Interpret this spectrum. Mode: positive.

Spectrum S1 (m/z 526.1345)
103.055 12 C8H7+
115.039 41 C5H7O3+
120.081 37 C8H10N+
131.049 41 C9H7O+
133.050 42 C5H9O4+
149.060 38 C9H9O2+
164.070 14 C9H10NO2+
302.081 48 C19H12NO3+
304.097 12 C19H14NO3+
320.092 12 C19H14NO4+
348.086 100
376.082 18 C21H14NO6+ loss of C5H10O5
508.124 11 C26H22NO10+ loss of H2O
526.135 13 precursor
Annotation: Tentative composition C26H24NO11+. Estimated probability 0.80. tR 402 s.

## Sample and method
Sample origin: Cypripedium reginae
Instrument: Orbitrap Fusion
Setting: botanical garden, adult live plants
Material: flower
Study: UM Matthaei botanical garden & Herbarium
Keywords: Plant peptides
Accession: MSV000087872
